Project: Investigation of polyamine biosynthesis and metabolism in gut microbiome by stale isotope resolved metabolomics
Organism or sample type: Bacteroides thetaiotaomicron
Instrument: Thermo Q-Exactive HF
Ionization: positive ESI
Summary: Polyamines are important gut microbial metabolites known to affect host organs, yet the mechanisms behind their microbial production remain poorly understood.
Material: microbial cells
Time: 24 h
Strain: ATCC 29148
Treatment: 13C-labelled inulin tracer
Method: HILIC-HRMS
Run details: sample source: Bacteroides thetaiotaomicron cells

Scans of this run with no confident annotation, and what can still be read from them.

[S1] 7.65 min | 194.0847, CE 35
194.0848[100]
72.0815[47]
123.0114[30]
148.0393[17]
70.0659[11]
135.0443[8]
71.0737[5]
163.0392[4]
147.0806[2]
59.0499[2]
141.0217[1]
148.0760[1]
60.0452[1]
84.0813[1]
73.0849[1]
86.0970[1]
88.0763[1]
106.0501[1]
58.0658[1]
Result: Best ion formula, uncertain: C7H16NO3S+. Confidence 0.77.
Peak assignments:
- 70.0659 C4H8N+ loss of C3H8O3S
- 72.0815 C4H10N+ loss of C3H6O3S
- 123.0114 C3H7O3S+ loss of C4H9N
- 194.0848 C7H16NO3S+ precursor

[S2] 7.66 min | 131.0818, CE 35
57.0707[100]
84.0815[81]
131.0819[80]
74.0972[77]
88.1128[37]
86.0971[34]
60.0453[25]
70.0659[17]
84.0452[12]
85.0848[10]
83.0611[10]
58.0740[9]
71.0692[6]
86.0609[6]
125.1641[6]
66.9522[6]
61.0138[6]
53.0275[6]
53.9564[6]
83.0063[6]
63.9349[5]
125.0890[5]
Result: C5H11N2O2+; most likely C5H10N2O2 as [M+H]+. No structure assigned. The spectrum may be mixed.

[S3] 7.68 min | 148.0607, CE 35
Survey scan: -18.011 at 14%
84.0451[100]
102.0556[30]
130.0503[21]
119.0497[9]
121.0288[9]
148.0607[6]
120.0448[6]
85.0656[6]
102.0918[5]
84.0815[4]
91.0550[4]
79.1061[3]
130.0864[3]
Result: Likely glutamic acid, NC(CCC(=O)O)C(=O)O (C5H9NO4, [M+H]+). Confidence 0.74.
Structure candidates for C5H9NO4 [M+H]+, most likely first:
- glutamic acid, NC(CCC(=O)O)C(=O)O: 74%
- not listed: 26%
Peak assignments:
- 84.0451 C4H6NO+ loss of CH2O2 + H2O
- 102.0556 C4H8NO2+ loss of CH2O2
- 130.0503 C5H8NO3+ loss of H2O
- 148.0607 C5H10NO4+ precursor

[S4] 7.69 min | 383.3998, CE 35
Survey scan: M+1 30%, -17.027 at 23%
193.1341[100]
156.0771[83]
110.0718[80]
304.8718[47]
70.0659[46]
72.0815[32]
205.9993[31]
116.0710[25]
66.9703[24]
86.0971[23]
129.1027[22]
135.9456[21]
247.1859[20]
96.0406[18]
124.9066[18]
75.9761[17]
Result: Composition C24H51N2O+; not identified further. Another ion of the same compound would help confirm this.

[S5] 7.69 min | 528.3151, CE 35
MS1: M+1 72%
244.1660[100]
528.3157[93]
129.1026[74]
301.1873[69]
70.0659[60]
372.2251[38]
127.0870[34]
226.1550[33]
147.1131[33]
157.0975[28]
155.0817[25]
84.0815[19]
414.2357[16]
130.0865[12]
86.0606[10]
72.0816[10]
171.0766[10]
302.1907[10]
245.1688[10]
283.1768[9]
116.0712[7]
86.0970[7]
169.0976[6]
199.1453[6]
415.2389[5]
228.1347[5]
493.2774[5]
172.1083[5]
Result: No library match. No formula scored well. Low-mass fragments fit 172.1083 C7H14N3O2+, 171.0766 C7H11N2O3+, 169.0976 C8H13N2O2+, 157.0975 C7H13N2O2+, 155.0817 C7H11N2O2+, 147.1131 C6H15N2O2+, 130.0865 C6H12NO2+, 129.1026 C6H13N2O+, 127.0870 C6H11N2O+, 116.0712 C5H10NO2+, 86.0970 C5H12N+, 86.0606 C4H8NO+, 84.0815 C5H10N+, 72.0816 C4H10N+, 70.0659 C4H8N+.

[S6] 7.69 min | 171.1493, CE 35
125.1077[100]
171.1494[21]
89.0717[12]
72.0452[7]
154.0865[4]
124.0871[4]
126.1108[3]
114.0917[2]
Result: C9H19N2O+; most likely C9H18N2O as [M+H]+. No structure assigned. Confidence 0.81. The spectrum may be mixed.
Peak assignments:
- 72.0452 C3H6NO+ loss of C6H13N
- 89.0717 C3H9N2O+ loss of C6H10
- 125.1077 C7H13N2+ loss of C2H6O
- 171.1494 C9H19N2O+ precursor

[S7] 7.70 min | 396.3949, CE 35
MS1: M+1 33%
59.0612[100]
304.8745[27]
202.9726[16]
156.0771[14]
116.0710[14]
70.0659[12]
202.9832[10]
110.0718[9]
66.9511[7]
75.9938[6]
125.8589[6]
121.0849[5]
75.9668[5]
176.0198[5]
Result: Best ion formula, uncertain: C24H50N3O+. Another ion of the same compound would help confirm this. Confidence 0.71.
Peak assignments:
- 59.0612 C2H7N2+
- 70.0659 C4H8N+
- 110.0718 C5H8N3+

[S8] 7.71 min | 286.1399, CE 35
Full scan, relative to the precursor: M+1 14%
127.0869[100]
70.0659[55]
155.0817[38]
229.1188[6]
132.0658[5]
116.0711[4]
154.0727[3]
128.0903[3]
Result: [M+H]+ of C12H19N3O5; a weak lead is Glycyl-prolyl-hydroxyproline, NCC(=O)N1CCCC1C(=O)N1CC(O)CC1C(=O)O or something close to it. Confidence 0.70.
Structure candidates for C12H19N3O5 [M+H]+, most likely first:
- Glycyl-prolyl-hydroxyproline, NCC(=O)N1CCCC1C(=O)N1CC(O)CC1C(=O)O: 70%
- Gly-Pro-Hyp, NCC(=O)N1CCCC1C(=O)N1CCC(O)C1C(=O)O: 3%
- not listed: 27%
Peak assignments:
- 70.0659 C4H8N+
- 116.0711 C5H10NO2+ loss of C7H10N2O3
- 127.0869 C6H11N2O+ loss of C6H9NO4
- 132.0658 C5H10NO3+ loss of C7H10N2O2
- 155.0817 C7H11N2O2+ loss of C5H9NO3
- 229.1188 C10H17N2O4+ loss of C2H3NO

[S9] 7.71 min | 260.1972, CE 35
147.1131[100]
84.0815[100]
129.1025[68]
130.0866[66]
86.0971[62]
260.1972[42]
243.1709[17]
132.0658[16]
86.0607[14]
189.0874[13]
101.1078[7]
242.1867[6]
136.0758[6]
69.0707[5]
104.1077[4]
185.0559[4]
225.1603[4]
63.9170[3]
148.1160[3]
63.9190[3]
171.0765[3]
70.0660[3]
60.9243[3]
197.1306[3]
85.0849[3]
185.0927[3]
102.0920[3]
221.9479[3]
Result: [M+H]+ of C12H25N3O3; a weak lead is H-Lys-Leu-OH, CC(C)CC(NC(=O)C(N)CCCCN)C(=O)O or something close to it. Confidence 0.55.
Structure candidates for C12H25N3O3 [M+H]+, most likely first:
- H-Lys-Leu-OH, CC(C)CC(NC(=O)C(N)CCCCN)C(=O)O: 55%
- Lysyl-Isoleucine, CCC(C)C(NC(=O)C(N)CCCCN)C(=O)O: 4%
- not listed: 41%
Peak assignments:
- 69.0707 C5H9+ loss of C7H17N3O3
- 84.0815 C5H10N+ loss of C7H16N2O3
- 86.0607 C4H8NO+ loss of C8H18N2O2
- 86.0971 C5H12N+ loss of C7H14N2O3
- 101.1078 C5H13N2+ loss of C7H13NO3
- 129.1025 C6H13N2O+ loss of C6H13NO2
- 130.0866 C6H12NO2+ loss of C6H14N2O
- 132.0658 C5H10NO3+ loss of C7H16N2
- 136.0758 C8H10NO+ loss of C4H16N2O2
- 147.1131 C6H15N2O2+ loss of C6H11NO
- 242.1867 C12H24N3O2+ loss of H2O
- 243.1709 C12H23N2O3+ loss of NH3
- 260.1972 C12H26N3O3+ precursor

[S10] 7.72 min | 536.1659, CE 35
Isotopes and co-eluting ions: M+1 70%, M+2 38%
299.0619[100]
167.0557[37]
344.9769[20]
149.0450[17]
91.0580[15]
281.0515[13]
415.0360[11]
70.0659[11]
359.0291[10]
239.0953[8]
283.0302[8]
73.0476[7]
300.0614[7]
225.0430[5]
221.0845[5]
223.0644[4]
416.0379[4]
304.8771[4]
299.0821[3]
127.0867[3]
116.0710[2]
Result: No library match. No formula scored well. Low-mass fragments fit 149.0450 C5H9O5+, 70.0659 C4H8N+.

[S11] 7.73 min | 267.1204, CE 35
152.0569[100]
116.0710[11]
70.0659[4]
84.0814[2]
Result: C10H15N6O3+; most likely C10H14N6O3 as [M+H]+. No structure assigned. Confidence 0.88.
Structure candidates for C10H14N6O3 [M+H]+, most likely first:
- Nc1nc2c(ncn2C2CC(N)C(CO)O2)c(=O)[nH]1: 10%
- 2-amino-5-(2-amino-6-oxo-1H-purin-9-yl)pentanoic acid, Nc1nc2c(ncn2CCCC(N)C(=O)O)c(=O)[nH]1: 9%
- not listed: 81%
Peak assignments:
- 70.0659 C4H8N+ loss of C6H7N5O3
- 116.0710 C5H10NO2+ loss of C5H5N5O
- 152.0569 C5H6N5O+ loss of C5H9NO2

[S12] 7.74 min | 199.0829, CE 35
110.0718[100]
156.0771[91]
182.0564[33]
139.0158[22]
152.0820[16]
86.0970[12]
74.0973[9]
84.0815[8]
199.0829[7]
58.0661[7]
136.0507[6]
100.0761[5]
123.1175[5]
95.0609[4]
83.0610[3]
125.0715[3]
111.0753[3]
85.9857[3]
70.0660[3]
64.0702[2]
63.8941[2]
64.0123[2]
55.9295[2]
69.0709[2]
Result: Likely 2-(carbamoylamino)-3-(1H-imidazol-5-yl)propanoic acid, NC(=O)NC(Cc1cnc[nH]1)C(=O)O (C7H10N4O3, [M+H]+). Likely class: Carboxylic acids and derivatives. Confidence 0.74.
Structure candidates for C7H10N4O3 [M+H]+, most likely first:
- 2-(carbamoylamino)-3-(1H-imidazol-5-yl)propanoic acid, NC(=O)NC(Cc1cnc[nH]1)C(=O)O: 74%
- not listed: 26%
Peak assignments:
- 58.0661 C3H8N+ loss of C4H3N3O3
- 84.0815 C5H10N+ loss of C2HN3O3
- 100.0761 C5H10NO+ loss of C2HN3O2
- 110.0718 C5H8N3+ histidine immonium
- 136.0507 C6H6N3O+ loss of CH5NO2
- 156.0771 C6H10N3O2+ loss of HNCO
- 182.0564 C7H8N3O3+ loss of NH3
- 199.0829 C7H11N4O3+ precursor

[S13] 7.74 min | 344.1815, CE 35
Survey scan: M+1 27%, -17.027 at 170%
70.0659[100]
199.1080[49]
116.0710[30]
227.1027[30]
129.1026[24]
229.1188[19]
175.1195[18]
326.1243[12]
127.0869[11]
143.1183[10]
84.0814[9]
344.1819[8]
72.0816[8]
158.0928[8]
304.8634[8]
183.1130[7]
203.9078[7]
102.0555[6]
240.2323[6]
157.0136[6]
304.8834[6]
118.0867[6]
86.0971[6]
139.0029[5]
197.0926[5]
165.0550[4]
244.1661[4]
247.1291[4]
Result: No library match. Candidate ion formulas, none certain: C15H26N3O6+ (70% of fragment height). If right, neutral C15H25N3O6, [M+H]+. Assuming C15H26N3O6+: fragment formulas: 247.1291 C10H19N2O5+, 244.1661 C11H22N3O3+, 229.1188 C10H17N2O4+, 227.1027 C10H15N2O4+, 199.1080 C9H15N2O3+, 197.0926 C9H13N2O3+, 183.1130 C9H15N2O2+, 165.0550 C9H9O3+, 158.0928 C6H12N3O2+, 157.0136 C6H5O5+, 143.1183 C7H15N2O+, 129.1026 C6H13N2O+, 127.0869 C6H11N2O+, 118.0867 C5H12NO2+, 116.0710 C5H10NO2+, 102.0555 C4H8NO2+, 86.0971 C5H12N+, 84.0814 C5H10N+, 72.0816 C4H10N+, 70.0659 C4H8N+.

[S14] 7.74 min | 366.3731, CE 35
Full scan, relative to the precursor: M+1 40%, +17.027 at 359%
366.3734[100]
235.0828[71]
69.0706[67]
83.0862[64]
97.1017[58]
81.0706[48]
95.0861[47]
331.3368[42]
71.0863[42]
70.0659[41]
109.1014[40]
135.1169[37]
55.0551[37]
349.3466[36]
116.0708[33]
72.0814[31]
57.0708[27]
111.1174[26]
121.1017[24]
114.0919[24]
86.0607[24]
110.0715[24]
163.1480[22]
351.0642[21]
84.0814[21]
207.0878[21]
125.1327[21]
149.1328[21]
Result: Composition C24H48NO+; not identified further. Confidence 0.98.
Peak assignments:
- 55.0551 C4H7+
- 57.0708 C4H9+
- 69.0706 C5H9+
- 70.0659 C4H8N+
- 71.0863 C5H11+
- 72.0814 C4H10N+
- 81.0706 C6H9+
- 83.0862 C6H11+
- 84.0814 C5H10N+
- 86.0607 C4H8NO+
- 95.0861 C7H11+
- 97.1017 C7H13+
- 109.1014 C8H13+
- 111.1174 C8H15+
- 114.0919 C6H12NO+
- 121.1017 C9H13+
- 125.1327 C9H17+
- 135.1169 C10H15+
- 149.1328 C11H17+
- 163.1480 C12H19+
- 331.3368 C24H43+ loss of H2O + NH3
- 366.3734 C24H48NO+ precursor

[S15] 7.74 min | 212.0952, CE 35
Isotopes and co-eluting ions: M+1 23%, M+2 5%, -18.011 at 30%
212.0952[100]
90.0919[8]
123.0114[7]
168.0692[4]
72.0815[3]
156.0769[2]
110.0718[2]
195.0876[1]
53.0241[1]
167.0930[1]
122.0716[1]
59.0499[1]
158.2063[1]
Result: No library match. No formula scored well. Low-mass fragments fit 122.0716 C6H8N3+, 110.0718 C5H8N3+, 90.0919 C4H12NO+, 72.0815 C4H10N+, 59.0499 C3H7O+.

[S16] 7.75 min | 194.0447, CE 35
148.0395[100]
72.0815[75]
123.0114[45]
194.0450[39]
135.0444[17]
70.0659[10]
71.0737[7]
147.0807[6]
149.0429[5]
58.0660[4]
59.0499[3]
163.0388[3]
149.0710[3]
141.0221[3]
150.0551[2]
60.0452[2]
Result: [M+H]+ of C9H7NO4; best candidate, uncertain: Dopachrome, O=C1C=C2CC(C(=O)O)NC2=CC1=O. The spectrum may be mixed.

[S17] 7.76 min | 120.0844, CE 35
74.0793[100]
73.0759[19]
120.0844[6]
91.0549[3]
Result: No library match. No formula scored well. Precursor loses CH2O2 to 74.0793.

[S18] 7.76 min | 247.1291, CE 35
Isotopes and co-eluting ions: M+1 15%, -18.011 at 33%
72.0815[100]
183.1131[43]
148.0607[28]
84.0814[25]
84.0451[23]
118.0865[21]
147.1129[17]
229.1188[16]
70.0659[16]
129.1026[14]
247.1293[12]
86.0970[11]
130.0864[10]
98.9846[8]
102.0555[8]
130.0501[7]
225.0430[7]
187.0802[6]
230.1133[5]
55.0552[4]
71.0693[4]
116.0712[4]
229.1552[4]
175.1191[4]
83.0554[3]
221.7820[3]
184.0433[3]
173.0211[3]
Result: [M+H]+ of C10H18N2O5; a weak lead is H-glu-val-oh, CC(C)C(NC(=O)C(N)CCC(=O)O)C(=O)O or something close to it. A better scan would help confirm this. Confidence 0.52.
Structure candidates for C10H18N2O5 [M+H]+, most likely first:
- H-glu-val-oh, CC(C)C(NC(=O)C(N)CCC(=O)O)C(=O)O: 38%
- gamma-glutamylvaline, CC(C)C(NC(=O)CCC(N)C(=O)O)C(=O)O: 10%
- not listed: 52%
Peak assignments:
- 55.0552 C4H7+ loss of C6H12N2O5
- 70.0659 C4H8N+ loss of C6H11NO5
- 72.0815 C4H10N+ loss of C6H9NO5
- 84.0451 C4H6NO+ loss of C6H13NO4
- 84.0814 C5H10N+ loss of C5H9NO5
- 86.0970 C5H12N+ loss of C5H7NO5
- 102.0555 C4H8NO2+ loss of C6H11NO3
- 116.0712 C5H10NO2+ loss of C5H9NO3
- 118.0865 C5H12NO2+ loss of C5H7NO3
- 129.1026 C6H13N2O+ loss of C4H6O4
- 130.0501 C5H8NO3+ loss of C5H11NO2
- 130.0864 C6H12NO2+ loss of C4H7NO3
- 147.1129 C6H15N2O2+ loss of C4H4O3
- 148.0607 C5H10NO4+ loss of C5H9NO
- 183.1131 C9H15N2O2+ loss of CH2O2 + H2O
- 229.1188 C10H17N2O4+ loss of H2O
- 247.1293 C10H19N2O5+ precursor

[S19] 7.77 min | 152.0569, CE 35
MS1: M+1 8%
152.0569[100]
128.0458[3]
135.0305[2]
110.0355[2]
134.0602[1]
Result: Composition C5H6N5O+; not identified further. Confidence 1.00.
Peak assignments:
- 110.0355 C4H4N3O+ loss of CH2N2
- 135.0305 C5H3N4O+ loss of NH3
- 152.0569 C5H6N5O+ precursor
